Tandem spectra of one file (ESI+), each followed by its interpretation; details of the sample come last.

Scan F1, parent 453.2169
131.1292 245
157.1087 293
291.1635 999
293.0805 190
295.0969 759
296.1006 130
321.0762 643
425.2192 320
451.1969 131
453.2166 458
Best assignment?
Mass differences fit C6H10O5 to 291.1635. Small ions: 131.1292 C5H15N4+. Formula: undetermined. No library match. It comes off at 191 s.

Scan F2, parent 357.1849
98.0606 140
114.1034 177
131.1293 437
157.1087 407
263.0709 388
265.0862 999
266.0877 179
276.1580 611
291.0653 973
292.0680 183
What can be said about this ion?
Small ions: 131.1293 C5H15N4+, 98.0606 C5H8NO+. Formula: undetermined. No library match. It comes off at 191 s.

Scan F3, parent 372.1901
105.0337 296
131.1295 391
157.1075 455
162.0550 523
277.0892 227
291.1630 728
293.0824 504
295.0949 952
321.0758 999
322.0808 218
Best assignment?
Small ions: 131.1295 C5H15N4+. Formula: undetermined. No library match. It comes off at 193 s.

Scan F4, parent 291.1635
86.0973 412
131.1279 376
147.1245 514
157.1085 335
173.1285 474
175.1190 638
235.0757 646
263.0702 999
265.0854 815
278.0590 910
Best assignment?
Small ions: 147.1245 C5H15N4O+, 86.0973 C5H12N+. Often a marker: 86.0973 (leucine or isoleucine immonium); isomers are possible. Formula: undetermined. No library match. It comes off at 193 s.

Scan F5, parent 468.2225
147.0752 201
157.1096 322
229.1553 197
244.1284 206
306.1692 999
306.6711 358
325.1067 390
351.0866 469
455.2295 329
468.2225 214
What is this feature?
Mass differences fit C6H10O5 to 306.1692. Formula: undetermined. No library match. It comes off at 194 s.

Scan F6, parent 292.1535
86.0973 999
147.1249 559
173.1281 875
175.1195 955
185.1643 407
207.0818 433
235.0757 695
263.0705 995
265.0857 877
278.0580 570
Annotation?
Small ions: 147.1249 C5H15N4O+, 86.0973 C5H12N+. Often a marker: 86.0973 (leucine or isoleucine immonium); isomers are possible. Formula: undetermined. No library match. It comes off at 195 s.

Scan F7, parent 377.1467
86.0971 134 C5H12N+
110.0722 191 C5H8N3+
120.0827 265
130.0616 105 C4H8N3O2+
136.0395 182 C7H6NO2+
149.0574 96
172.0879 135 C10H10N3+
178.0489 123 C7H6N4O2+•
243.0884 999 C12H11N4O2+
377.1433 287 C17H21N4O6+ (precursor)
Annotation?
[M+H]+ of C17H20N4O6; best candidate, uncertain: Riboflavin, Cc1cc2nc3c(=O)[nH]c(=O)nc-3n(CC(O)C(O)C(O)CO)c2cc1C. Likely class: Pteridines and derivatives. (p = 0.58). It comes off at 198 s.
Structure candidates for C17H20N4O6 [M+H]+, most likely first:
  Riboflavin, Cc1cc2nc3c(=O)[nH]c(=O)nc-3n(CC(O)C(O)C(O)CO)c2cc1C: 58%
  Cc1ccc2c(nc3c(=O)[nH]c(=O)nc-3n2CC(O)C(O)C(O)CO)c1C: 6%
  Cc1cc2nc3[nH]c(=O)n(CC(O)C(O)C(O)CO)c(=O)c3nc2cc1C: 4%
  none of these: 32%

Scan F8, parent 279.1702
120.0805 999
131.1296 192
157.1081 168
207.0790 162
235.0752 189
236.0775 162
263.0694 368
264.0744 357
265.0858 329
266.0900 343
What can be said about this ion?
Composition C15H23N2O3+; not identified further. A better scan would help confirm this. Some main peaks are unassigned, so the spectrum may be mixed. It comes off at 200 s.

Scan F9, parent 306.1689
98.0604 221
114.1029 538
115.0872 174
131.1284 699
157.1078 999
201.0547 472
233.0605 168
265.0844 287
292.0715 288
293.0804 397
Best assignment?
Small ions: 157.1078 C6H13N4O+, 131.1284 C5H15N4+, 115.0872 C5H11N2O+, 98.0604 C5H8NO+. Formula: undetermined. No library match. It comes off at 203 s.

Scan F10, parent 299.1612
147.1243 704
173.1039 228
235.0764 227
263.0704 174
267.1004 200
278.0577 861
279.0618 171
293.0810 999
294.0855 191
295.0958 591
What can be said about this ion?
Small ions: 147.1243 C5H15N4O+. Formula: undetermined. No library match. It comes off at 204 s.

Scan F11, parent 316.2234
86.0969 231 C5H12N+
105.0338 298 C7H5O+
147.0447 144 C9H7O2+
149.0601 999 C9H9O2+
150.0620 147
157.1089 152
157.1339 285 C8H17N2O+
293.0817 115
307.0991 107
308.0663 117
What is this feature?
C15H30N3O4+; most likely C15H29N3O4 as [M+H]+. No structure assigned. A better scan would help confirm this. (p = 0.92). It comes off at 204 s.
Structure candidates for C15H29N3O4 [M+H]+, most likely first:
  Ala-Ile-Ile, CCC(C)C(NC(=O)C(NC(=O)C(C)N)C(C)CC)C(=O)O: 7%
  Ala-Ile-Leu, CCC(C)C(NC(=O)C(C)N)C(=O)NC(CC(C)C)C(=O)O: 5%
  Ala-Leu-Ile, CCC(C)C(NC(=O)C(CC(C)C)NC(=O)C(C)N)C(=O)O: 4%
  Ala-Leu-Leu, CC(C)CC(NC(=O)C(CC(C)C)NC(=O)C(C)N)C(=O)O: 3%
  none of these: 81%

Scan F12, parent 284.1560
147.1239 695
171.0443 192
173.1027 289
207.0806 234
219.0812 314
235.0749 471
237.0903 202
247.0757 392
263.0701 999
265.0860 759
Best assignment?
Small ions: 147.1239 C5H15N4O+. Formula: undetermined. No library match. It comes off at 206 s.

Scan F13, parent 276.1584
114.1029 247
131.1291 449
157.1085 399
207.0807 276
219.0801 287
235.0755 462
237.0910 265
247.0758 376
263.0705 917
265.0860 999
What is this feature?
Small ions: 157.1085 C6H13N4O+, 131.1291 C5H15N4+. Formula: undetermined. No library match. It comes off at 209 s.

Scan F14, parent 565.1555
325.0710 486 C18H13O6+
337.0712 383 C19H13O6+
349.0714 362
379.0822 803
391.0817 648
409.0927 999
427.1026 689 C22H19O9+
433.0908 399 C24H17O8+
481.1151 390 C25H21O10+
511.1241 609 C26H23O11+
Which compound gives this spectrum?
Composition C26H29O14+; not identified further. Likely class: Flavonoids. (p = 1.00). It comes off at 212 s.

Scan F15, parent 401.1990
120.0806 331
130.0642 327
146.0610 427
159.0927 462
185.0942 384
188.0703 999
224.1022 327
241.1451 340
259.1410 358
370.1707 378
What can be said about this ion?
Small ions: 120.0806 C8H10N+. Often a marker: 120.0806 (phenylalanine immonium); isomers are possible. Formula: undetermined. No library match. It comes off at 215 s.

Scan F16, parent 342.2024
70.0673 89
84.0455 219
86.0975 591
105.0340 406 C7H5O+
116.0708 791 C5H10NO2+
118.0863 88 C5H12NO2+
120.0796 83
129.0657 264 C5H9N2O2+
163.0749 341 C10H11O2+
197.1291 999 C10H17N2O2+
Identity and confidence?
C16H28N3O5+; most likely C16H27N3O5 as [M+H]+. No structure assigned. (p = 0.76). It comes off at 217 s.
Structure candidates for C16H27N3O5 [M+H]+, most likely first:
  CCCC(NC(=O)C(NC(=O)C1CCC(=O)N1)C(C)CC)C(=O)O (in silico): 10%
  none of these: 90%

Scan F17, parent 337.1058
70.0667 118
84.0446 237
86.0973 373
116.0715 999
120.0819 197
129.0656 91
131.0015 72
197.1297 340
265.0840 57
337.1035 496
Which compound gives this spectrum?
Small ions: 129.0656 C5H9N2O2+, 116.0715 C5H10NO2+, 86.0973 C5H12N+, 84.0446 C4H6NO+. Often a marker: 86.0973 (leucine or isoleucine immonium), 84.0446 (glutamate or glutamine fragment); isomers are possible. Formula: undetermined. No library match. It comes off at 218 s.

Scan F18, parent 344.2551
72.0822 223
86.0971 999 C5H12N+
105.0341 514 C7H5O+
132.0829 118
163.0744 505 C8H9N3O+•
175.0741 143
183.1138 464 C9H15N2O2+
185.1645 492 C10H21N2O+
213.1582 139
231.1681 174
What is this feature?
C17H34N3O4+; most likely C17H33N3O4 as [M+H]+. No structure assigned. Likely class: Polypeptides. A better scan would help confirm this. (p = 0.87). It comes off at 222 s.

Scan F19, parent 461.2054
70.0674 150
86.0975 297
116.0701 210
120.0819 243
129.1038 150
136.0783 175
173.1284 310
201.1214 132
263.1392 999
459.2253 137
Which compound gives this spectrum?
Small ions: 116.0701 C5H10NO2+. Formula: undetermined. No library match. It comes off at 223 s.

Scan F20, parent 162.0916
91.0547 76 C7H7+
115.0546 214 C9H7+
117.0684 232
128.0495 53 C9H6N+
130.0650 136 C9H8N+ indolylmethyl (quinolinium)
143.0734 565 C10H9N+•
144.0809 999 C10H10N+
145.0667 62
145.0833 98
155.0596 189
Which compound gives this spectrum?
[M+H]+ of C10H11NO, probably Indole-3-ethanol, OCCc1c[nH]c2ccccc12. Likely class: Indoles and derivatives. (p = 0.77). It comes off at 233 s.
Structure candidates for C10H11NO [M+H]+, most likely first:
  Indole-3-ethanol, OCCc1c[nH]c2ccccc12: 77%
  none of these: 23%

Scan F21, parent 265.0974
167.0607 76 C11H7N2+
185.0714 101 C11H9N2O+
206.0838 926 C14H10N2+•
207.0899 276
219.0915 269 C15H11N2+
220.0967 48
235.0873 82 C15H11N2O+
247.0877 379 C16H11N2O+
248.0918 93
265.0976 999 C16H13N2O2+ (precursor)
Which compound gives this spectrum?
[M+H]+ of C16H12N2O2, probably Perlolyrine, OCc1ccc(-c2nccc3c2[nH]c2ccccc23)o1. (p = 0.74). It comes off at 236 s.
Structure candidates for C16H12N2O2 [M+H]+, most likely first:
  Perlolyrine, OCc1ccc(-c2nccc3c2[nH]c2ccccc23)o1: 74%
  none of these: 26%

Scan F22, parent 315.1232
105.0337 348 C7H5O+
149.0599 999 C9H9O2+
150.0640 122
Best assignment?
Likely Diethylene glycol dibenzoate, O=C(OCCOCCOC(=O)c1ccccc1)c1ccccc1 or a close isomer (C18H18O5, [M+H]+). (p = 0.89). It comes off at 243 s.
Structure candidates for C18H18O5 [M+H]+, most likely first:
  Diethylene glycol dibenzoate, O=C(OCCOCCOC(=O)c1ccccc1)c1ccccc1: 42%
  none of these: 58%

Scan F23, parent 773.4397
185.1293 261 C9H17N2O2+
200.1389 353 C9H18N3O2+
228.1326 767 C8H16N6O2+•
243.1355 219 C12H15N6+
299.1718 999
300.1740 255
337.1052 260
344.1824 270
412.2525 346
541.2966 297
Which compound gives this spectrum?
Ion formula probably C34H61N8O12+. This ion alone may not settle the call. (p = 0.55). It comes off at 253 s.

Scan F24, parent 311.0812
92.0501 150 C6H6N+
108.0449 320 C6H6NO+
154.0612 121 C6H8N3O2+
155.0685 81
156.0114 390 C6H6NO2S+
156.0770 999 C6H10N3O2+
157.0797 75
218.0228 78 C6H8N3O4S+
245.1031 128 C12H13N4O2+
311.0811 209 C12H15N4O4S+ (precursor)
What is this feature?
[M+H]+ of C12H14N4O4S, probably Sulfadimethoxine, COc1cc(NS(=O)(=O)c2ccc(N)cc2)nc(OC)n1. Likely class: Benzene and substituted derivatives. (p = 0.79). It comes off at 261 s.
Structure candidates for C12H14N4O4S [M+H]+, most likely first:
  Sulfadimethoxine, COc1cc(NS(=O)(=O)c2ccc(N)cc2)nc(OC)n1: 79%
  sulphamoprine, COc1cc(OC)nc(NS(=O)(=O)c2ccc(N)cc2)n1: 9%
  Sulfadoxine, COc1ncnc(NS(=O)(=O)c2ccc(N)cc2)c1OC: 5%
  none of these: 7%

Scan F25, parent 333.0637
105.0342 219 C7H5O+
149.0598 999 C9H9O2+
150.0633 100
333.0642 59 C12H14N4NaO4S+ (precursor)
Best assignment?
[M+Na]+ of C12H14N4O4S, probably Sulfadimethoxine, COc1cc(NS(=O)(=O)c2ccc(N)cc2)nc(OC)n1. Likely class: Benzene and substituted derivatives. This ion alone may not settle the call. (p = 0.74). It comes off at 263 s.

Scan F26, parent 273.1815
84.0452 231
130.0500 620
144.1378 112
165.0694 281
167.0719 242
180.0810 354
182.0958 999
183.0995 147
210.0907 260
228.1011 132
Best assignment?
Composition C13H25N2O4+; not identified further. Some main peaks are unassigned, so the spectrum may be mixed. It comes off at 268 s.

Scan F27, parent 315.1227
105.0344 296 C7H5O+
149.0601 999 C9H9O2+
150.0626 101
What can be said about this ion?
Likely Diethylene glycol dibenzoate, O=C(OCCOCCOC(=O)c1ccccc1)c1ccccc1 or a close isomer (C18H18O5, [M+H]+). (p = 0.89). It comes off at 273 s.
Structure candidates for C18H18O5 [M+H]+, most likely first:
  Diethylene glycol dibenzoate, O=C(OCCOCCOC(=O)c1ccccc1)c1ccccc1: 42%
  none of these: 58%

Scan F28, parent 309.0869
180.0795 32
205.0762 41 C14H9N2+
206.0833 180 C14H10N2+•
207.0899 71
234.0794 35
235.0857 80 C15H11N2O+
263.0816 999 C16H11N2O2+
264.0851 156
281.0929 119 C16H13N2O3+
309.0874 58 C17H13N2O4+ (precursor)
Best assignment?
[M+H]+ of C17H12N2O4, probably Flazin, O=C(O)c1cc2c([nH]c3ccccc32)c(-c2ccc(CO)o2)n1. Likely class: Harmala alkaloids. (p = 0.81). It comes off at 274 s.
Structure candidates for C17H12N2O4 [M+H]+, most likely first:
  Flazin, O=C(O)c1cc2c([nH]c3ccccc32)c(-c2ccc(CO)o2)n1: 81%
  none of these: 19%

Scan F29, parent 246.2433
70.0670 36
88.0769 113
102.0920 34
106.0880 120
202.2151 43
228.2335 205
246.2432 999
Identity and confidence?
Composition C14H32NO2+; not identified further. A better scan would help confirm this. It comes off at 303 s.

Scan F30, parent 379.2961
72.0821 83
95.0863 93 C7H11+
227.1790 79
245.1881 93
263.2029 101
344.2573 195 C22H34NO2+
361.2865 232 C22H37N2O2+
362.2693 319 C22H36NO3+
363.2745 89
379.2960 999 C22H39N2O3+ (precursor)
What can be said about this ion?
Composition C22H39N2O3+; not identified further. A better scan would help confirm this. (p = 0.93). It comes off at 317 s.

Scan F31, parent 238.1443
108.0804 38
109.0665 45
119.0858 53 C9H11+
136.1126 271 C9H14N+
137.0965 80 C9H13O+
148.0757 213 C9H10NO+
150.1272 51 C10H16N+
178.1228 999 C11H16NO+
179.1268 93
238.1441 105 C13H20NO3+ (precursor)
What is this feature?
C13H20NO3+; most likely C13H19NO3 as [M+H]+. No structure assigned. (p = 0.89). It comes off at 325 s.

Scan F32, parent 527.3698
150.0912 156 C9H12NO+
175.1495 128
330.2809 144 C22H36NO+
425.3182 999 C27H41N2O2+
426.3198 280
427.3275 117
455.3270 157 C28H43N2O3+
473.3432 106
491.3490 143 C28H47N2O5+
509.3631 103
Best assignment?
C28H51N2O7+; most likely C28H50N2O7 as [M+H]+. No structure assigned. (p = 0.83). It comes off at 327 s.

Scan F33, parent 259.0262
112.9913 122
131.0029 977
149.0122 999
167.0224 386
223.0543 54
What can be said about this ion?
Reads as metal adduct ion. (p = 0.82). It comes off at 337 s.

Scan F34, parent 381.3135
135.0833 145
151.0747 474 C9H11O2+
163.0756 355 C10H11O2+
275.2001 281
276.2081 146 C18H28O2+•
292.2293 273
346.2730 789 C22H36NO2+
347.2851 145
363.3007 999 C22H39N2O2+
364.3029 185
Annotation?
Ion formula probably C22H41N2O3+. (p = 0.55). It comes off at 340 s.

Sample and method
Source given for the study: food metagenome
Mass spectrometer: maXis
Material: food and beverage
Method: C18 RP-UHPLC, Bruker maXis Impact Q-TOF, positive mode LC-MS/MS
Extract: ethanol
Study: Global Foodomics dataset 3500
Accession: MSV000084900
